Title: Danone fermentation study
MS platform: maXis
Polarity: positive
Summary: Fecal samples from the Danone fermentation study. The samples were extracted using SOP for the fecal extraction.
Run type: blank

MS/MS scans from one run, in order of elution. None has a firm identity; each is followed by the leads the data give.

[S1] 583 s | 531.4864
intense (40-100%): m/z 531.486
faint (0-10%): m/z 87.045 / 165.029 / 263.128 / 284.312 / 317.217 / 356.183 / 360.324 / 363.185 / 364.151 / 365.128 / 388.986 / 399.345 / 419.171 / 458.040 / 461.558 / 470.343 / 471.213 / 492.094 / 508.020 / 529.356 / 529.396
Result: Ion formula probably C32H64N2NaO2+. This ion alone may not settle the call.

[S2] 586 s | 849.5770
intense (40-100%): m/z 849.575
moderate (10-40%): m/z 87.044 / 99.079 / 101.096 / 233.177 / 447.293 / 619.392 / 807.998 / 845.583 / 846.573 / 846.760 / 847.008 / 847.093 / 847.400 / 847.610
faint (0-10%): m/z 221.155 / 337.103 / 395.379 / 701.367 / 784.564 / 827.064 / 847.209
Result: Fragments with one fitting formula: 101.096 C6H13O+, 87.044 C4H7O2+. No formula scored well. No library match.

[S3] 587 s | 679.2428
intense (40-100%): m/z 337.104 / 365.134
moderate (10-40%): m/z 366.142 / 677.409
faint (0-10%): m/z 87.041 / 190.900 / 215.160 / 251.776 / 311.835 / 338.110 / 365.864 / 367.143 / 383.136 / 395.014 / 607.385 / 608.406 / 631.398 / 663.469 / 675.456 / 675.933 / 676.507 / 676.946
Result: Ion formula probably C35H35N8O5S+. A better scan would help confirm this.
Structure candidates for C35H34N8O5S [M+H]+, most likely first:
- [C-]#[N+]C(=Cc1cc2c(s1)-c1ccc(N(C)CCOC(=O)NCc3ccc(COc4nc(N)nc5nc[nH]c45)cc3)cc1C2(C)C)C(=O)OC (0.11)
- COC(=O)C(C#N)=Cc1cc2c(s1)-c1ccc(N(C)CCOC(=O)NCc3ccc(COc4nc(N)nc5nc[nH]c45)cc3)cc1C2(C)C (0.06)
- other (0.83)

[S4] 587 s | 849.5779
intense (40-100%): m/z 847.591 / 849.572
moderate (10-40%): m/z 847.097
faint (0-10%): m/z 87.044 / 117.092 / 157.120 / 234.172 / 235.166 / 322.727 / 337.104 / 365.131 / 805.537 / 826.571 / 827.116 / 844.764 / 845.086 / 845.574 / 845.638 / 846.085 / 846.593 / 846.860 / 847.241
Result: Fragments with one fitting formula: 87.044 C4H7O2+. No formula scored well. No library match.

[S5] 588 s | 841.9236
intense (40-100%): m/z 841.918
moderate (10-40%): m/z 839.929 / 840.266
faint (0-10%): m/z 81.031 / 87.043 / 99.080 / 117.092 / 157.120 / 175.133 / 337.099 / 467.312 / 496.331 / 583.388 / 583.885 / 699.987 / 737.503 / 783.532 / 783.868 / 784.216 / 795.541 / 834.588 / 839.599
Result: Fragments with one fitting formula: 117.092 C6H13O2+, 99.080 C6H11O+, 87.043 C4H7O2+. No formula scored well. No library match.

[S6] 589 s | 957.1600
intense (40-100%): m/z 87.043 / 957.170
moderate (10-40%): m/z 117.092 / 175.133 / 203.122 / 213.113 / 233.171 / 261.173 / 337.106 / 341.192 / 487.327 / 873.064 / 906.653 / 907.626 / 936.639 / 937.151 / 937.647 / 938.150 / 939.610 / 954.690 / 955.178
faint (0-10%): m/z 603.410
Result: Precursor loses HF to 937.151. Fragments with one fitting formula: 117.092 C6H13O2+, 87.043 C4H7O2+. No formula scored well. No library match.

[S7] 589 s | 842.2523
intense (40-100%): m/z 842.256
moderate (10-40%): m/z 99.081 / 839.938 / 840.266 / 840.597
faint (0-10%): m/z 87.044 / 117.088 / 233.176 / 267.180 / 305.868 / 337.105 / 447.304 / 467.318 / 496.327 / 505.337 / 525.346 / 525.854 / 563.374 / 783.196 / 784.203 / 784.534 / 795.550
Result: Fragments with one fitting formula: 99.081 C6H11O+, 87.044 C4H7O2+. No formula scored well. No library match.

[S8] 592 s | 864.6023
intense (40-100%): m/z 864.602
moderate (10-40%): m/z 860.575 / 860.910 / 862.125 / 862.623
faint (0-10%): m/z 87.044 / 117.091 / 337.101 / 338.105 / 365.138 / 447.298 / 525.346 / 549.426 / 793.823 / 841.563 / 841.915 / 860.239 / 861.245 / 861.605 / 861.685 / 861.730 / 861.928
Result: Fragments with one fitting formula: 117.091 C6H13O2+, 87.044 C4H7O2+. No formula scored well. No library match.

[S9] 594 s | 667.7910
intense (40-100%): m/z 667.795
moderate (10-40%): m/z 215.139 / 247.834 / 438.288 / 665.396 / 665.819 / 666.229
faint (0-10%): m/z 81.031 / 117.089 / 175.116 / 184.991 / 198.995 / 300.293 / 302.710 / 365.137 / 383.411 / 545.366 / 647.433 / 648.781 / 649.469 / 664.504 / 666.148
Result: Reads as inorganic or metal-containing ion. A better scan would help confirm this.

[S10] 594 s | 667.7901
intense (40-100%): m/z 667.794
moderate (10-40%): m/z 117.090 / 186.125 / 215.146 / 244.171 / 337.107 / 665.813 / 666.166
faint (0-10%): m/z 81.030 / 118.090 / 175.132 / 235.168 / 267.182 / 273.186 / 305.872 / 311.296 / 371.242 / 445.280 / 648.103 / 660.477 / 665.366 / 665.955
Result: Reads as inorganic or metal-containing ion. A better scan would help confirm this.

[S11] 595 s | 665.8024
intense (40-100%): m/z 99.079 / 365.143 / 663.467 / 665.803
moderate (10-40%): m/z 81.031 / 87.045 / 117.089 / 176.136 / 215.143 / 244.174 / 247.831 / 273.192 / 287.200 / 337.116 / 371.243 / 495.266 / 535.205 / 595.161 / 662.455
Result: Reads as inorganic or metal-containing ion. A better scan would help confirm this.

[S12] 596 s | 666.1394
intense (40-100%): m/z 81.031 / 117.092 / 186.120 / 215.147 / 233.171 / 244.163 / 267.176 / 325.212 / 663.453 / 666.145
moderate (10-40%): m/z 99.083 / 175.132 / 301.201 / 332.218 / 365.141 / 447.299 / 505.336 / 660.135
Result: Reads as inorganic or metal-containing ion. A better scan would help confirm this.

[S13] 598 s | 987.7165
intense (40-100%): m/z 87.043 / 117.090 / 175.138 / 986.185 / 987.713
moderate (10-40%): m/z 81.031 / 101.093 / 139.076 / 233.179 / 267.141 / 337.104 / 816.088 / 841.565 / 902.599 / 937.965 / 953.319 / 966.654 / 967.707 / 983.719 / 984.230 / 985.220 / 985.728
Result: Precursor loses HF to 967.707. Fragments with one fitting formula: 87.043 C4H7O2+. No formula scored well. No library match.

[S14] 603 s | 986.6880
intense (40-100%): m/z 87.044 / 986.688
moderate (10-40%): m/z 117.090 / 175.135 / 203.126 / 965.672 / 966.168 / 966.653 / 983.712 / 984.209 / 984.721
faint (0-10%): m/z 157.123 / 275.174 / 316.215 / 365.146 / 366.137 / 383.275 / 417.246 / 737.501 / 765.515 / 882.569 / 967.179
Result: Fragments with one fitting formula: 157.123 C9H17O2+, 87.044 C4H7O2+. No formula scored well. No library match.

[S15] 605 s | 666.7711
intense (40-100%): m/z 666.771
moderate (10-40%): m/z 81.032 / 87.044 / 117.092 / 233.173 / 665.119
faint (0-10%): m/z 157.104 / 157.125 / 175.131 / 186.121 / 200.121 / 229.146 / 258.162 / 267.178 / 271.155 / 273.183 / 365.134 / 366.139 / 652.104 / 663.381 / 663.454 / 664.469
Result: Reads as inorganic or metal-containing ion. A better scan would help confirm this.

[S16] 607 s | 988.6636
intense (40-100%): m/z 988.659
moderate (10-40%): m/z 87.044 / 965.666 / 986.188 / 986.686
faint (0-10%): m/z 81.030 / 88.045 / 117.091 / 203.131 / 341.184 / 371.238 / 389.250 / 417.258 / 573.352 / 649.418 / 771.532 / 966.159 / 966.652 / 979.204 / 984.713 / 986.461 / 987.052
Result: Fragments with one fitting formula: 117.091 C6H13O2+, 87.044 C4H7O2+. No formula scored well. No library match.

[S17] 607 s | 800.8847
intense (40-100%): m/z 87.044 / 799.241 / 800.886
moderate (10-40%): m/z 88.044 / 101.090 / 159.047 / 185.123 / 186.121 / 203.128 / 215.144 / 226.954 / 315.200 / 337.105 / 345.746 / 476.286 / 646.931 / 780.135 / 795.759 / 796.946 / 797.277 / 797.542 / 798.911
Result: Fragments with one fitting formula: 87.044 C4H7O2+. No formula scored well. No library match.

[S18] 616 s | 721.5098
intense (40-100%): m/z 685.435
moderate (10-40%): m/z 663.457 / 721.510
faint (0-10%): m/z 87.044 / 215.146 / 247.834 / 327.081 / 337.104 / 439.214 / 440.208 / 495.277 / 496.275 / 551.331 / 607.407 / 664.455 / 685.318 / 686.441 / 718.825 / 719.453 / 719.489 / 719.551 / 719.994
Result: Ion formula probably C44H70N2O4P+. This ion alone may not settle the call. Much of the strong signal is not assigned to this ion.

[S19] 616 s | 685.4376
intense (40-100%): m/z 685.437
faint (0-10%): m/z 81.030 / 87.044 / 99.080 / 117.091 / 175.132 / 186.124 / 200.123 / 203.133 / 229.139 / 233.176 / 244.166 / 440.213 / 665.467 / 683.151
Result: Ion formula probably C42H63NaO4P+. This ion alone may not settle the call.

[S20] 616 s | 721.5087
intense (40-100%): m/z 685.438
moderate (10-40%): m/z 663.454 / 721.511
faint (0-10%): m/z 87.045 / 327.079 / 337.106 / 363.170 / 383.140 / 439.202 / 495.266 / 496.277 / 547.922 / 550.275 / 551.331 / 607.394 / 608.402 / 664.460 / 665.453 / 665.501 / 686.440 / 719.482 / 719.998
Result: Ion formula probably C44H70N2O4P+. This ion alone may not settle the call. Much of the strong signal is not assigned to this ion.

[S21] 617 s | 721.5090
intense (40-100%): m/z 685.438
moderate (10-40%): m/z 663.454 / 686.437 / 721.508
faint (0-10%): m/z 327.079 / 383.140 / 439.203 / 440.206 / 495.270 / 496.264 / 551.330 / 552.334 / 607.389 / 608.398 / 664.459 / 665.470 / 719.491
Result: Ion formula probably C44H70N2O4P+. This ion alone may not settle the call. Much of the strong signal is not assigned to this ion.

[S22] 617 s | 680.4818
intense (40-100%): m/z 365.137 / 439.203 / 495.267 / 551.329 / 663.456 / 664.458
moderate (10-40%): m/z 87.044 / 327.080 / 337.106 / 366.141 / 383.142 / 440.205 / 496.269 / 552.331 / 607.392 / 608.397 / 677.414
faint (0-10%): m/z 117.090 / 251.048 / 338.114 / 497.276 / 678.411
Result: Likely Tris(2,4-di-tert-butylphenyl)phosphate, CC(C)(C)c1ccc(OP(=O)(Oc2ccc(C(C)(C)C)cc2C(C)(C)C)Oc2ccc(C(C)(C)C)cc2C(C)(C)C)c(C(C)(C)C)c1 (C42H63O4P, [M+NH4]+).
Structure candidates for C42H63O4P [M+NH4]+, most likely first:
- Tris(2,4-di-tert-butylphenyl)phosphate, CC(C)(C)c1ccc(OP(=O)(Oc2ccc(C(C)(C)C)cc2C(C)(C)C)Oc2ccc(C(C)(C)C)cc2C(C)(C)C)c(C(C)(C)C)c1 (0.79)
- other (0.21)
Annotated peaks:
- m/z 383.142 C22H24O4P+
- m/z 439.203 C26H32O4P+
- m/z 495.267 C30H40O4P+ (loss of C12H27N)
- m/z 551.329 C34H48O4P+ (loss of C8H19N)
- m/z 607.392 C38H56O4P+ (loss of C4H11N)
- m/z 608.397 C38H57O4P+•
- m/z 663.456 C42H64O4P+ (loss of NH3)
- m/z 664.458 C42H65O4P+•
